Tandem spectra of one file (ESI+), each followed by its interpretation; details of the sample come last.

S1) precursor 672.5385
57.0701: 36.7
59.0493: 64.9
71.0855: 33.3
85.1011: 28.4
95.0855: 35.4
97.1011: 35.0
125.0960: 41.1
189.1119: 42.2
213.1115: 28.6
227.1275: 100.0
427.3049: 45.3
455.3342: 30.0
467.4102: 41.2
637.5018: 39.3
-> Ion formula probably C38H74NO8+. Retention time: 10.6 min.
Peak formulas, by exact mass: 57.0701 C4H9+ | 59.0493 C3H7O+ | 71.0855 C5H11+ | 85.1011 C6H13+ | 95.0855 C7H11+ | 97.1011 C7H13+ | 125.0960 C8H13O+ | 189.1119 C9H17O4+ | 213.1115 C11H17O4+ | 227.1275 C12H19O4+ | 427.3049 C24H43O6+ | 467.4102 C29H55O4+ | 637.5018 C38H69O7+ (H2O + NH3 lost)

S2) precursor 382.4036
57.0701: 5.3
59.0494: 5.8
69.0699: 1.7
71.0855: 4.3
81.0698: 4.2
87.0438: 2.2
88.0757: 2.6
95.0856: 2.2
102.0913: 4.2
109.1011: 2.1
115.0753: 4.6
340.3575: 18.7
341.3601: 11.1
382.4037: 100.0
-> Ion formula probably C25H52NO+. Confidence 0.81. Retention time: 10.7 min.
Peak formulas, by exact mass: 57.0701 C4H9+ | 59.0494 C3H7O+ | 69.0699 C5H9+ | 71.0855 C5H11+ | 81.0698 C6H9+ | 88.0757 C4H10NO+ | 95.0856 C7H11+ | 102.0913 C5H12NO+ | 109.1011 C8H13+ | 340.3575 C22H46NO+ (C3H6 lost) | 382.4037 C25H52NO+ (precursor)

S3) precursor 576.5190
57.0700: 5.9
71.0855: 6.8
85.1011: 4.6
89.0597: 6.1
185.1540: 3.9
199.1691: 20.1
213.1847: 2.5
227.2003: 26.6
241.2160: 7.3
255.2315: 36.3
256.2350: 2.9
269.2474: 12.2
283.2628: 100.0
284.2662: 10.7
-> Tentative formulas, best first: C33H70NO6+, score 0.75. The first would be C33H66O6 as [M+NH4]+. If C33H70NO6+: fragments: 283.2628 C18H35O2+, 269.2474 C17H33O2+, 255.2315 C16H31O2+, 241.2160 C15H29O2+, 227.2003 C14H27O2+, 199.1691 C12H23O2+, 85.1011 C6H13+, 71.0855 C5H11+, 57.0700 C4H9+. Retention time: 10.8 min.

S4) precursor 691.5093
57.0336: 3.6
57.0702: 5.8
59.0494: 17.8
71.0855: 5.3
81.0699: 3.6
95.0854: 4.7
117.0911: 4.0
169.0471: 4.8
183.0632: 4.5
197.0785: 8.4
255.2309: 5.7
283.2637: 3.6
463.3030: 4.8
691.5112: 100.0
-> Low-mass fragments fit 117.0911 C6H13O2+, 95.0854 C7H11+, 81.0699 C6H9+, 71.0855 C5H11+, 59.0494 C3H7O+, 57.0702 C4H9+, 57.0336 C3H5O+. Tentative formulas, best first: C39H72NaO8+, score 0.10. Retention time: 11.0 min.

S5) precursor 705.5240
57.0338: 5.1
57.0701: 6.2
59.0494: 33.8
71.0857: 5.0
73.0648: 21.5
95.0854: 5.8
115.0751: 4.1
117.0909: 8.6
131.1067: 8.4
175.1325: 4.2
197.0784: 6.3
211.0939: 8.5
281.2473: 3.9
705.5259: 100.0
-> Low-mass fragments fit 131.1067 C7H15O2+, 117.0909 C6H13O2+, 115.0751 C6H11O2+, 95.0854 C7H11+, 73.0648 C4H9O+, 71.0857 C5H11+, 59.0494 C3H7O+, 57.0701 C4H9+, 57.0338 C3H5O+. Retention time: 11.0 min.

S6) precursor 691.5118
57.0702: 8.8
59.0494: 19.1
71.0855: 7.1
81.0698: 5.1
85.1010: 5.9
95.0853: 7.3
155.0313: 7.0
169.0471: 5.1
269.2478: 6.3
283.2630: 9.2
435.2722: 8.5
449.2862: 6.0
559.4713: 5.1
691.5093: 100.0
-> Precursor loses C5H8O4 to 559.4713. Low-mass fragments fit 95.0853 C7H11+, 85.1010 C6H13+, 81.0698 C6H9+, 71.0855 C5H11+, 59.0494 C3H7O+, 57.0702 C4H9+. Tentative formulas, best first: C39H72NaO8+, score 0.15. Retention time: 11.3 min.

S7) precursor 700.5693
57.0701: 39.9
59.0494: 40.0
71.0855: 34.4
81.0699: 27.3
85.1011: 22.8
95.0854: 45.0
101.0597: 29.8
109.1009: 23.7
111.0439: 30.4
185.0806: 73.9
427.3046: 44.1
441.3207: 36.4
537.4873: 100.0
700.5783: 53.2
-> Low-mass fragments fit 111.0439 C6H7O2+, 109.1009 C8H13+, 101.0597 C5H9O2+, 95.0854 C7H11+, 85.1011 C6H13+, 81.0699 C6H9+, 71.0855 C5H11+, 59.0494 C3H7O+, 57.0701 C4H9+. Tentative formulas, best first: C40H78NO8+, score 0.32. Retention time: 11.5 min.

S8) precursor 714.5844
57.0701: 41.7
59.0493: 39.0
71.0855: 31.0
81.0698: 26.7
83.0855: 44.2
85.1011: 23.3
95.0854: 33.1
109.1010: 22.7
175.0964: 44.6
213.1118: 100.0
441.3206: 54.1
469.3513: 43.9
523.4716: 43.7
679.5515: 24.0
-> Ion formula probably C41H80NO8+. Retention time: 11.6 min.
Peak formulas, by exact mass: 57.0701 C4H9+ | 59.0493 C3H7O+ | 71.0855 C5H11+ | 81.0698 C6H9+ | 83.0855 C6H11+ | 85.1011 C6H13+ | 95.0854 C7H11+ | 109.1010 C8H13+ | 175.0964 C8H15O4+ | 213.1118 C11H17O4+ | 441.3206 C25H45O6+ | 469.3513 C27H49O6+ | 523.4716 C33H63O4+ (C8H17NO4 lost) | 679.5515 C41H75O7+ (H2O + NH3 lost)

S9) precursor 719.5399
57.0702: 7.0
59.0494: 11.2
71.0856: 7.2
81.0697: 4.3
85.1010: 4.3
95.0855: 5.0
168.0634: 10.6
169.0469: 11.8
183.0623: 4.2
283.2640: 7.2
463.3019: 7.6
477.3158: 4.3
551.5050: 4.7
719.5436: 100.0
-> Ion formula probably C41H76NaO8+. Retention time: 11.8 min.
Peak formulas, by exact mass: 57.0702 C4H9+ | 59.0494 C3H7O+ | 71.0856 C5H11+ | 81.0697 C6H9+ | 85.1010 C6H13+ | 95.0855 C7H11+ | 169.0469 C6H10NaO4+ | 183.0623 C7H12NaO4+ | 283.2640 C18H35O2+ | 463.3019 C25H44NaO6+ | 551.5050 C35H67O4+ (C6H9NaO4 lost) | 719.5436 C41H76NaO8+ (precursor)

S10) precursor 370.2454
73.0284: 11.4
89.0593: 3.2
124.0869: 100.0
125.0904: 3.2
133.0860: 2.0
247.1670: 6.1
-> Low-mass fragments fit 124.0869 C6H10N3+, 73.0284 C3H5O2+. Retention time: 12.2 min.

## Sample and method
Source given for the study: built environment
Acquired on: Q Exactive
Study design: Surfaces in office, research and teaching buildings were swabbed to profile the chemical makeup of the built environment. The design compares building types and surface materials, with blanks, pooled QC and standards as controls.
Run details: setting: office building; material: metal surface swab; method: C18 positive ESI Q Exactive Plus; extract: 50% ethanol; surface location: stair_handrail
Dataset: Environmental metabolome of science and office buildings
Tags: built environment
